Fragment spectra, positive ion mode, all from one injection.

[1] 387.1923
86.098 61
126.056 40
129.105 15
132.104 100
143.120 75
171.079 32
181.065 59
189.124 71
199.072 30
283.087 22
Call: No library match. Ranked ion formulas (unconfirmed): C21H27N2O5+ 0.13. Low-mass fragments fit 132.104 C6H14NO2+, 86.098 C5H12N+. It comes off at 166 s.

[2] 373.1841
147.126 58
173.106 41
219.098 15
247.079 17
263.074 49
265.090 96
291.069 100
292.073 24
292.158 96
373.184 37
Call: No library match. Formula: undetermined. Low-mass fragments fit 147.126 C5H15N4O+. It comes off at 171 s.

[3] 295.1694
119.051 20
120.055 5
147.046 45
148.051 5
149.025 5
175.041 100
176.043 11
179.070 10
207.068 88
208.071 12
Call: The ion is C15H23N2O4+. It comes off at 171 s.
Assigned peaks: 207.068 C11H11O4+ (C4H12N2 lost); 179.070 C10H11O3+; 149.025 C8H5O3+; 147.046 C9H7O2+; 119.051 C8H7O+

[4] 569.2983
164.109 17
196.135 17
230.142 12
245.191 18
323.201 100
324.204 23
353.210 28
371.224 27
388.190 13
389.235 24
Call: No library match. Formula: undetermined. Neutral losses: C6H12O6 to 389.235, C12H20O10 to 245.191. It comes off at 171 s.

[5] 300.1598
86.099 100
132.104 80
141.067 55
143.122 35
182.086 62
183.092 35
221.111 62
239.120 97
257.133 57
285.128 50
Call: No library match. Formula: undetermined. Low-mass fragments fit 132.104 C6H14NO2+, 86.099 C5H12N+. It comes off at 173 s.

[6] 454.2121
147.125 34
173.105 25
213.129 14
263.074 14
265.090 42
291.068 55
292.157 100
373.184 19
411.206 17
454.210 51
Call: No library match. Formula: undetermined. Neutral losses: HNCO to 411.206, C6H10O5 to 292.157. Low-mass fragments fit 147.125 C5H15N4O+. It comes off at 176 s.

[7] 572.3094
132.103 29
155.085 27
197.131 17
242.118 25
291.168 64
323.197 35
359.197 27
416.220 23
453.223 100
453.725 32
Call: C24H42N7O9+; most likely C24H41N7O9 as [M+H]+. No structure assigned. Class: Polypeptides. A better scan would help confirm this. It comes off at 178 s.
Ranked candidates for C24H41N7O9 [M+H]+: 0.06 CC(C)C(NC(=O)CN)C(=O)NCC(=O)N1CCCC1C(=O)NC(CO)C(=O)NC(C(=O)NCC(=O)O)C(C)C (in silico); 0.05 CC(C)C(NC(=O)C(CO)NC(=O)CNC(=O)C1CCCN1C(=O)C(NC(=O)CN)C(C)C)C(=O)NCC(=O)O; 0.89 not listed
Assigned peaks: 291.168 C11H23N4O5+; 197.131 C10H17N2O2+; 132.103 C6H14NO2+

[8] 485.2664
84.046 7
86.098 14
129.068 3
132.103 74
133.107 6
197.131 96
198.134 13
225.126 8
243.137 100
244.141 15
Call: Best ion formula, uncertain: C22H37N4O8+. Class: Carboxylic acids and derivatives. It comes off at 179 s.
Assigned peaks: 243.137 C11H19N2O4+; 225.126 C11H17N2O3+; 197.131 C10H17N2O2+; 132.103 C6H14NO2+; 86.098 C5H12N+; 84.046 C4H6NO+

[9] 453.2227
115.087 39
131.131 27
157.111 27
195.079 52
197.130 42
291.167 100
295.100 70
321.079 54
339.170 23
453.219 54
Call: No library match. Formula: undetermined. Neutral losses: C6H10O5 to 291.167. Low-mass fragments fit 131.131 C5H15N4+, 115.087 C5H11N2O+. It comes off at 179 s.

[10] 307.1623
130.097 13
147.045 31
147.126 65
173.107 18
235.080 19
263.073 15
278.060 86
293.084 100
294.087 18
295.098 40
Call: Reads as metal adduct ion. It comes off at 179 s.

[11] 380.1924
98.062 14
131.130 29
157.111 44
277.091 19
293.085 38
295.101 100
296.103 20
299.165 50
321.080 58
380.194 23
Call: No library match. Formula: undetermined. Low-mass fragments fit 131.130 C5H15N4+. It comes off at 180 s.

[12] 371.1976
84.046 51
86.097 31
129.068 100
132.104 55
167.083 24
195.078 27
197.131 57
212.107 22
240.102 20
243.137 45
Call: C16H27N4O6+; most likely C16H26N4O6 as [M+H]+. No structure assigned. It comes off at 181 s.
Ranked candidates for C16H26N4O6 [M+H]+: 0.09 CC(C)CC(NC(=O)C(CCC(N)=O)NC(=O)C1CCC(=O)N1)C(=O)O (in silico); 0.03 CCC(C)C(NC(=O)C(CCC(N)=O)NC(=O)C1CCC(=O)N1)C(=O)O (in silico); 0.88 not listed
Assigned peaks: 243.137 C11H19N2O4+; 212.107 C14H14NO+; 197.131 C10H17N2O2+; 195.078 C9H11N2O3+; 167.083 C8H11N2O2+; 129.068 C5H9N2O2+; 86.097 C5H12N+; 84.046 C4H6NO+

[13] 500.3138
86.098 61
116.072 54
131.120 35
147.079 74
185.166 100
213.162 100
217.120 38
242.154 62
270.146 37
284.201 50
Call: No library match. Formula: undetermined. Low-mass fragments fit 131.120 C6H15N2O+, 116.072 C5H10NO2+, 86.098 C5H12N+. It comes off at 182 s.

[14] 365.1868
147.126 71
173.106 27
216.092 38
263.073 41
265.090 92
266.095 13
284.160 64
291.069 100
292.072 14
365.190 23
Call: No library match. Formula: undetermined. Low-mass fragments fit 147.126 C5H15N4O+. It comes off at 186 s.

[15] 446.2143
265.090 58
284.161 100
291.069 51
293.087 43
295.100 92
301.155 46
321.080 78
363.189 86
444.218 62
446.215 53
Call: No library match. Ranked ion formulas (unconfirmed): C23H32N3O4S+ 0.08. Neutral losses: C6H10O5 to 284.161. It comes off at 187 s.

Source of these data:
Source given for the study: food fermentation metagenome
MS platform: maXis
Preparation in this study: Ethanol extraction of fermented liquids; C18 reversed-phase UHPLC, Bruker maXis Impact, positive polarity LC-MS/MS.
Method: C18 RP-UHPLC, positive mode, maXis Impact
Extract: ethanol
Material: Beer
Food ontology: complex
Setting: beverage
Data set: GFOP - Food - Plate3 fermentedLQ
Accession: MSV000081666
